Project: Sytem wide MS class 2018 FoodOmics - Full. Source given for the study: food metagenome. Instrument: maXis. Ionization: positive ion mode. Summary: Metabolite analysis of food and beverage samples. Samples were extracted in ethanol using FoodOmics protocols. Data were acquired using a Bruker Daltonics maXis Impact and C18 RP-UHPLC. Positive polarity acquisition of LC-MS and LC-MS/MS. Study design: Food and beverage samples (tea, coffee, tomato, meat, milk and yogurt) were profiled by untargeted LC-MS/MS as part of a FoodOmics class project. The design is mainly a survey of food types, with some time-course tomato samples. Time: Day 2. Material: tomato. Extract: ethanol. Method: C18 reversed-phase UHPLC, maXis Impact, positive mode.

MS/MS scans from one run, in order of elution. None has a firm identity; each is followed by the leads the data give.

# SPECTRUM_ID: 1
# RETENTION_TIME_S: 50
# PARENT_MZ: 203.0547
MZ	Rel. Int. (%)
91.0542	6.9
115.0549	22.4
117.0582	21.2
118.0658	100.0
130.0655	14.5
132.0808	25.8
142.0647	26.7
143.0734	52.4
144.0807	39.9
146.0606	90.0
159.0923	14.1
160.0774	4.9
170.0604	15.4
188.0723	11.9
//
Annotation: Best ion formula, uncertain: C8H11O6+. May be an in-source fragment. Much of the strong signal is not assigned to this ion.

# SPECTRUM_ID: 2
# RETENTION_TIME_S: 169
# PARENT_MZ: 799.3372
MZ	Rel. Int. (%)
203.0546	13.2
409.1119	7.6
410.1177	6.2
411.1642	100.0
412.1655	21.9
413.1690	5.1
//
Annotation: Best ion formula, uncertain: C36H56NaO18+. Another ion of the same compound would help confirm this. (p = 0.59)

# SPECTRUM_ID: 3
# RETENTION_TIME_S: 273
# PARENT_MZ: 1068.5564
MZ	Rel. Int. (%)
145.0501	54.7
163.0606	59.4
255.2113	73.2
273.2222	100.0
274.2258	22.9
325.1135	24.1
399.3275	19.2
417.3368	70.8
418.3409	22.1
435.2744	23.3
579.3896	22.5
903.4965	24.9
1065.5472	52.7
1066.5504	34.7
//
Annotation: Fragment formulas: 417.3368 C27H45O3+, 273.2222 C19H29O+, 255.2113 C19H27+. Tentatively Gitonin, CC1CCC2(OC1)OC1CC3C4CCC5CC(OC6OC(CO)C(OC7OC(CO)C(O)C(OC8OCC(O)C(O)C8O)C7OC7OC(CO)C(O)C(O)C7O)C(O)C6O)C(O)CC5(C)C4CCC3(C)C1C2C or a related isomer (C50H82O23, [M+NH4]+). (p = 0.51)

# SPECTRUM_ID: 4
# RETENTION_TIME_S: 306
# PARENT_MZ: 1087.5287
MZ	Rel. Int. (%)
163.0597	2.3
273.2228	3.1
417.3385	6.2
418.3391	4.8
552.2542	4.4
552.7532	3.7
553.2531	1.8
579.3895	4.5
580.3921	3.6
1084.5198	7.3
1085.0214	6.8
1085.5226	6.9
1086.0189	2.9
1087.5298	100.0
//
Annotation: The ion is C51H84NaO23+. Another ion of the same compound would help confirm this.

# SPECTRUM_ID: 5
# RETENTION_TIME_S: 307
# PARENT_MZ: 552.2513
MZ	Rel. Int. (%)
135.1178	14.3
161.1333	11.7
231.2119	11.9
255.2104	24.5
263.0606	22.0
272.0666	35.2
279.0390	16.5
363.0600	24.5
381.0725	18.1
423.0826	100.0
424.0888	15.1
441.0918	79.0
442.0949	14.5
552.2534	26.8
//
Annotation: Low-mass fragments fit 161.1333 C12H17+, 135.1178 C10H15+.

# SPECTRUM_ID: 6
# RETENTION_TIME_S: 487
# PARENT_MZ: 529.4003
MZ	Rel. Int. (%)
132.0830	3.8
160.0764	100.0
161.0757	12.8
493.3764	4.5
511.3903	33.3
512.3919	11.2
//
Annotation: Fragment formulas: 511.3903 C32H51N2O3+, 160.0764 C10H10NO+. Best ion formula, uncertain: C32H53N2O4+. (p = 0.87)

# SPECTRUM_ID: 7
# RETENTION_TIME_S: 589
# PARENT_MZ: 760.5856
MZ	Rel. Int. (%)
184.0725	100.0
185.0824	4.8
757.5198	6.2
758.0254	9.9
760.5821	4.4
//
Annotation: The ion is C42H83NO8P+.

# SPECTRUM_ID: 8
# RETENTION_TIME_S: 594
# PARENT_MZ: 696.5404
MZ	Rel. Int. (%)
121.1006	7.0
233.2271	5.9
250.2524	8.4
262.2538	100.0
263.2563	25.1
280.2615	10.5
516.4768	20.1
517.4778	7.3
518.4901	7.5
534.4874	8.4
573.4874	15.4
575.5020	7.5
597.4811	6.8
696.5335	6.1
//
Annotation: C40H74NO8+; most likely C40H73NO8 as [M+H]+. No structure assigned. A better scan would help confirm this. (p = 0.81)
